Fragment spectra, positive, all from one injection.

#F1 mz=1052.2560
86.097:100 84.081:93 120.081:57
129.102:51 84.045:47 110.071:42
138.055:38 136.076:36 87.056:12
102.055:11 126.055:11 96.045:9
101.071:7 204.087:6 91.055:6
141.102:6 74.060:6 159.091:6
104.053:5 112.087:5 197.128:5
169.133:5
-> Small ions: 141.102 C7H13N2O+, 138.055 C7H8NO2+, 136.076 C8H10NO+, 129.102 C6H13N2O+, 126.055 C6H8NO2+, 120.081 C8H10N+, 112.087 C5H10N3+, 110.071 C5H8N3+, 102.055 C4H8NO2+, 101.071 C4H9N2O+, 96.045 C5H6NO+, 91.055 C7H7+, 87.056 C3H7N2O+, 86.097 C5H12N+, 84.081 C5H10N+, 84.045 C4H6NO+, 74.060 C3H8NO+. Often a marker: 136.076 (tyrosine immonium), 120.081 (phenylalanine immonium), 110.071 (histidine immonium); isomers are possible. Formula: undetermined. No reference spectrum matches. Elutes at 178 s.

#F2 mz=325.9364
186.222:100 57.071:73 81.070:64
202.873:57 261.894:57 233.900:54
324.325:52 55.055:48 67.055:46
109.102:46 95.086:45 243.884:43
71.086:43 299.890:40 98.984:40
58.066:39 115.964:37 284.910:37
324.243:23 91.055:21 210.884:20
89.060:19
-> Small ions: 109.102 C8H13+, 95.086 C7H11+, 91.055 C7H7+, 89.060 C4H9O2+, 81.070 C6H9+. Often a marker: 91.055 (benzyl or tropylium), 89.060 (polyethylene glycol unit); isomers are possible. Formula: undetermined. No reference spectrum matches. Elutes at 181 s.

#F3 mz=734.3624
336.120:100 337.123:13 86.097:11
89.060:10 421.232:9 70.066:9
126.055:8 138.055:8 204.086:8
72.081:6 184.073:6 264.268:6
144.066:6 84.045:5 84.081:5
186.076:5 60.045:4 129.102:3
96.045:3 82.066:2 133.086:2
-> Small ions: 144.066 C6H10NO3+, 138.055 C7H8NO2+, 126.055 C6H8NO2+, 89.060 C4H9O2+, 86.097 C5H12N+, 84.045 C4H6NO+. Formula: undetermined. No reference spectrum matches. Elutes at 181 s.

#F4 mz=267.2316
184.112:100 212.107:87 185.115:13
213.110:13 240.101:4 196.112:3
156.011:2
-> Best ion formula, uncertain: C17H31O2+. Much of the strong signal is not assigned to this ion. Elutes at 183 s.

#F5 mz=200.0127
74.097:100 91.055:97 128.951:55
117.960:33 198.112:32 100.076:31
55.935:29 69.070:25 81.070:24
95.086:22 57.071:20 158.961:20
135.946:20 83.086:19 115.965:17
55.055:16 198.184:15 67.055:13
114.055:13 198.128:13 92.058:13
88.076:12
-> Small ions: 91.055 C7H7+. Often a marker: 91.055 (benzyl or tropylium); isomers are possible. Formula: undetermined. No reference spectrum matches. Elutes at 190 s.

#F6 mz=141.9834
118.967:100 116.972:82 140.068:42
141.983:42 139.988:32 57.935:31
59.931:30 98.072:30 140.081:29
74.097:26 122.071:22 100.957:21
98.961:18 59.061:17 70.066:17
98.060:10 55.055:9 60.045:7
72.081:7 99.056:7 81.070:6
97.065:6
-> Formula: undetermined. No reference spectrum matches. Elutes at 200 s.

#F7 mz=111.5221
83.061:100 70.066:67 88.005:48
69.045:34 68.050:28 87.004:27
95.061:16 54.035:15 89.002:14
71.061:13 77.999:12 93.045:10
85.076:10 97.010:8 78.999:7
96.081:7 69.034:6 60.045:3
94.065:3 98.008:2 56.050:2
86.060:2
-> Formula: undetermined. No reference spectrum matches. Elutes at 223 s.

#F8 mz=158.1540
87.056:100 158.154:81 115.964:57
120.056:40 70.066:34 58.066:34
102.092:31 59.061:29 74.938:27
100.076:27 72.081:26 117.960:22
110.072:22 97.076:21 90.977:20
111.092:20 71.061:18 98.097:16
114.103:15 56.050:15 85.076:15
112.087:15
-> Best ion formula, uncertain: C9H20NO+. Much of the strong signal is not assigned to this ion. Elutes at 236 s.

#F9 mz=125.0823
83.061:100 [C4H7N2+ (loss of CH2N2)] 125.082:92 [precursor] 68.050:48 [C4H6N+ (loss of CH3N3)]
59.061:41 [C2H7N2+ (loss of C3H2N2)] 107.061:34 81.045:30 [C4H5N2+ (loss of CH4N2)]
109.076:29 82.066:25 85.077:24 [C4H9N2+ (loss of CN2)]
97.076:21 56.050:18 [C3H6N+ (loss of C2H3N3)] 123.092:16
84.081:14 84.056:13 [C3H6N3+ (loss of C2H3N)] 70.066:13 [C4H8N+ (loss of CHN3)]
80.050:11 58.066:10 [C3H8N+ (loss of C2HN3)] 84.045:6
108.081:5 86.084:5 96.081:4
-> Best ion formula, uncertain: C5H9N4+. (p = 0.67). Elutes at 266 s.

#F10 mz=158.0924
87.056:100 [C3H7N2O+ (loss of C3H5NO)] 110.071:97 [C5H8N3+ (loss of CH4O2)] 69.045:43 [C3H5N2+ (loss of C3H7NO2)]
120.056:35 70.066:35 [C4H8N+ (loss of C2H4N2O2)] 59.061:34 [C2H7N2+ (loss of C4H5NO2)]
158.096:31 90.977:24 58.066:24 [C3H8N+ (loss of C3H4N2O2)]
97.076:24 [C5H9N2+ (loss of CH3NO2)] 111.092:22 100.076:22 [C5H10NO+ (loss of CH2N2O)]
98.097:21 72.081:19 [C4H10N+ (loss of C2H2N2O2)] 85.076:19 [C4H9N2+ (loss of C2H3NO2)]
98.048:19 71.061:19 [C3H7N2+ (loss of C3H5NO2)] 156.077:19
115.964:18 56.050:18 [C3H6N+ (loss of C3H6N2O2)] 66.034:17 [C4H4N+ (loss of C2H8N2O2)]
114.103:16 [C5H12N3+ (loss of CO2)]
-> Likely formula C6H11N3O2 ([M+H]+, ion C6H12N3O2+). (p = 0.84). Elutes at 273 s.

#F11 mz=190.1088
110.072:100 [C5H8N3+ (loss of C4H4N2)] 149.082:82 [C7H9N4+ (loss of C2H3N)] 151.098:69 [C7H11N4+ (loss of C2HN)]
109.076:68 [C6H9N2+ (loss of C3H3N3)] 150.102:54 [C8H12N3+ (loss of CN2)] 136.087:49 [C7H10N3+ (loss of C2H2N2)]
112.087:44 [C5H10N3+ (loss of C4H2N2)] 111.092:37 95.061:36 [C5H7N2+ (loss of C4H5N3)]
83.061:35 [C4H7N2+ (loss of C5H5N3)] 134.071:35 [C7H8N3+ (loss of C2H4N2)] 124.087:34 [C6H10N3+ (loss of C3H2N2)]
175.098:33 111.080:32 56.050:31 [C3H6N+ (loss of C6H6N4)]
68.050:29 [C4H6N+ (loss of C5H6N4)] 122.071:29 [C6H8N3+ (loss of C3H4N2)] 97.076:27 [C5H9N2+ (loss of C4H3N3)]
108.056:27 [C5H6N3+ (loss of C4H6N2)] 107.061:25 [C6H7N2+ (loss of C3H5N3)] 59.061:24 [C2H7N2+ (loss of C7H5N3)]
148.087:23 [C8H10N3+ (loss of CH2N2)]
-> Best ion formula, uncertain: C9H12N5+. (p = 0.53). Elutes at 281 s.

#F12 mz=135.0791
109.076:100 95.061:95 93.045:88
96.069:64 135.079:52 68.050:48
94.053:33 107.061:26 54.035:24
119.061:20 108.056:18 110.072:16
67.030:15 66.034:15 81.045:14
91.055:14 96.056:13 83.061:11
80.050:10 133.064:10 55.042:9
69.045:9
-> Small ions: 119.061 C7H7N2+, 108.056 C5H6N3+, 107.061 C6H7N2+, 96.056 C4H6N3+, 95.061 C5H7N2+, 93.045 C5H5N2+, 91.055 C7H7+, 81.045 C4H5N2+. Formula: undetermined. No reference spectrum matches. Elutes at 316 s.

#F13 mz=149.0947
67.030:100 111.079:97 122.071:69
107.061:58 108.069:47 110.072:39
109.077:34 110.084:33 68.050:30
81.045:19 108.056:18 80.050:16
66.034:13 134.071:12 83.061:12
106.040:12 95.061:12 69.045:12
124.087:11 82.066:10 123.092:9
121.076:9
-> Small ions: 134.071 C7H8N3+, 122.071 C6H8N3+, 121.076 C7H9N2+, 110.072 C5H8N3+, 107.061 C6H7N2+, 106.040 C5H4N3+, 95.061 C5H7N2+, 83.061 C4H7N2+, 81.045 C4H5N2+. Often a marker: 110.072 (histidine immonium); isomers are possible. Formula: undetermined. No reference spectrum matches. Elutes at 316 s.

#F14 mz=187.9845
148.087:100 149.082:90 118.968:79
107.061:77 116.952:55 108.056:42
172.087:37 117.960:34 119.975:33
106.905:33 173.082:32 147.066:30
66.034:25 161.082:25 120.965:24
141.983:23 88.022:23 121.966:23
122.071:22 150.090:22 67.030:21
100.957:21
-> Formula: undetermined. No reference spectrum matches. Elutes at 332 s.

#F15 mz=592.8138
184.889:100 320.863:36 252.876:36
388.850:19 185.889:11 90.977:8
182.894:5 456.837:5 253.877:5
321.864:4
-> Likely inorganic or metal-containing ion. (p = 0.80). Elutes at 336 s.

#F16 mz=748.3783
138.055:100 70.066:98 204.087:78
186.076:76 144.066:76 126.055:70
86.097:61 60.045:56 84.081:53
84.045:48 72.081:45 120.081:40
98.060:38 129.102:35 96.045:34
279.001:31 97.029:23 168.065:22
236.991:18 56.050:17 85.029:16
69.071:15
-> Small ions: 168.065 C8H10NO3+, 144.066 C6H10NO3+, 138.055 C7H8NO2+, 129.102 C6H13N2O+, 126.055 C6H8NO2+, 120.081 C8H10N+, 98.060 C5H8NO+, 97.029 C5H5O2+, 96.045 C5H6NO+, 86.097 C5H12N+. Often a marker: 120.081 (phenylalanine immonium), 86.097 (leucine or isoleucine immonium); isomers are possible. Formula: undetermined. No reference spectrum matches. Elutes at 343 s.

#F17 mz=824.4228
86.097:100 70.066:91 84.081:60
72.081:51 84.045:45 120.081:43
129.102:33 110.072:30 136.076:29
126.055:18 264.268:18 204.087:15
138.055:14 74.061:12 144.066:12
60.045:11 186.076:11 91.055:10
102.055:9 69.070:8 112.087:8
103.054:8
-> Small ions: 144.066 C6H10NO3+, 138.055 C7H8NO2+, 136.076 C8H10NO+, 129.102 C6H13N2O+, 126.055 C6H8NO2+, 120.081 C8H10N+, 112.087 C5H10N3+, 110.072 C5H8N3+, 103.054 C8H7+, 102.055 C4H8NO2+, 91.055 C7H7+, 86.097 C5H12N+, 84.045 C4H6NO+. Often a marker: 136.076 (tyrosine immonium), 120.081 (phenylalanine immonium), 110.072 (histidine immonium); isomers are possible. Formula: undetermined. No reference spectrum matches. Elutes at 347 s.

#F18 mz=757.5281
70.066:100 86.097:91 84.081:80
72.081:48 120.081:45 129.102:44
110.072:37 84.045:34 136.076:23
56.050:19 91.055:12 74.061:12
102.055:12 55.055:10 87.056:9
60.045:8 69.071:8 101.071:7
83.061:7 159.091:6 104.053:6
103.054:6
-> Small ions: 136.076 C8H10NO+, 129.102 C6H13N2O+, 120.081 C8H10N+, 110.072 C5H8N3+, 103.054 C8H7+, 102.055 C4H8NO2+, 101.071 C4H9N2O+, 91.055 C7H7+, 87.056 C3H7N2O+, 86.097 C5H12N+, 84.081 C5H10N+, 84.045 C4H6NO+, 83.061 C4H7N2+. Often a marker: 136.076 (tyrosine immonium), 120.081 (phenylalanine immonium), 110.072 (histidine immonium); isomers are possible. Formula: undetermined. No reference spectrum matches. Elutes at 354 s.

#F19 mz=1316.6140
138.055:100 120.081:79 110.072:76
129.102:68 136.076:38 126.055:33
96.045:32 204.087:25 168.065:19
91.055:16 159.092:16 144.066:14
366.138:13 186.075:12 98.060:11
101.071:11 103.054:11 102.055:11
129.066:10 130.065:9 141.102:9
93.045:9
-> Small ions: 168.065 C8H10NO3+, 159.092 C10H11N2+, 144.066 C6H10NO3+, 141.102 C7H13N2O+, 138.055 C7H8NO2+, 136.076 C8H10NO+, 130.065 C9H8N+, 129.102 C6H13N2O+, 129.066 C5H9N2O2+, 126.055 C6H8NO2+, 120.081 C8H10N+, 110.072 C5H8N3+, 103.054 C8H7+, 102.055 C4H8NO2+, 101.071 C4H9N2O+, 98.060 C5H8NO+, 96.045 C5H6NO+, 93.045 C5H5N2+, 91.055 C7H7+. Often a marker: 159.092 (tryptophan immonium), 136.076 (tyrosine immonium), 120.081 (phenylalanine immonium); isomers are possible. Formula: undetermined. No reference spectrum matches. Elutes at 355 s.

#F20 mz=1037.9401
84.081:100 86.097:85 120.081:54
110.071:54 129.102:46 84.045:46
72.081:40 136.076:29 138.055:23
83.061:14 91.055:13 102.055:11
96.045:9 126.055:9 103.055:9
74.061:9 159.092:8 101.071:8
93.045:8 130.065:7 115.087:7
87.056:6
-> Small ions: 159.092 C10H11N2+, 138.055 C7H8NO2+, 136.076 C8H10NO+, 130.065 C9H8N+, 129.102 C6H13N2O+, 126.055 C6H8NO2+, 120.081 C8H10N+, 115.087 C5H11N2O+, 110.071 C5H8N3+, 103.055 C8H7+, 102.055 C4H8NO2+, 101.071 C4H9N2O+, 96.045 C5H6NO+, 93.045 C5H5N2+, 91.055 C7H7+, 87.056 C3H7N2O+, 86.097 C5H12N+, 84.081 C5H10N+, 84.045 C4H6NO+, 83.061 C4H7N2+. Often a marker: 136.076 (tyrosine immonium), 120.081 (phenylalanine immonium), 110.071 (histidine immonium); isomers are possible. Formula: undetermined. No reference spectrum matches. Elutes at 362 s.

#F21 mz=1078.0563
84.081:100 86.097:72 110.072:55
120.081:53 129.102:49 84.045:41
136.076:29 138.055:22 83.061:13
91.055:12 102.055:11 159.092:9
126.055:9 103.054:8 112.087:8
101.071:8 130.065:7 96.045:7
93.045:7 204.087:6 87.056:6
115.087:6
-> Small ions: 159.092 C10H11N2+, 138.055 C7H8NO2+, 136.076 C8H10NO+, 130.065 C9H8N+, 129.102 C6H13N2O+, 126.055 C6H8NO2+, 120.081 C8H10N+, 115.087 C5H11N2O+, 112.087 C5H10N3+, 110.072 C5H8N3+, 103.054 C8H7+, 102.055 C4H8NO2+, 101.071 C4H9N2O+, 96.045 C5H6NO+, 93.045 C5H5N2+, 91.055 C7H7+, 87.056 C3H7N2O+, 86.097 C5H12N+, 84.081 C5H10N+, 84.045 C4H6NO+, 83.061 C4H7N2+. Often a marker: 136.076 (tyrosine immonium), 120.081 (phenylalanine immonium), 110.072 (histidine immonium); isomers are possible. Formula: undetermined. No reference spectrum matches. Elutes at 363 s.

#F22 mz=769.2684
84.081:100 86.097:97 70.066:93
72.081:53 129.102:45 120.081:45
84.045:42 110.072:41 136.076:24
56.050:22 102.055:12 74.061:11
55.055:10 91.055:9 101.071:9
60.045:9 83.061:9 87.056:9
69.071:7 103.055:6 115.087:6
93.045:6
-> Small ions: 136.076 C8H10NO+, 129.102 C6H13N2O+, 120.081 C8H10N+, 115.087 C5H11N2O+, 110.072 C5H8N3+, 103.055 C8H7+, 102.055 C4H8NO2+, 101.071 C4H9N2O+, 93.045 C5H5N2+, 87.056 C3H7N2O+, 86.097 C5H12N+, 84.081 C5H10N+, 84.045 C4H6NO+, 83.061 C4H7N2+. Often a marker: 136.076 (tyrosine immonium), 120.081 (phenylalanine immonium), 110.072 (histidine immonium); isomers are possible. Formula: undetermined. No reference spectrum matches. Elutes at 365 s.

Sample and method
Organism: Mus musculus
MS platform: Q Exactive
Study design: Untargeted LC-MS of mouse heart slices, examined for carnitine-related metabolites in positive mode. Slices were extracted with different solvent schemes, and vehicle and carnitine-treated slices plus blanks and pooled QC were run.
Sample: run type: standard; method: C8 column, positive mode, Q Exactive
Dataset: Carnitine Heart Slices Positive Mode 452019
Tags: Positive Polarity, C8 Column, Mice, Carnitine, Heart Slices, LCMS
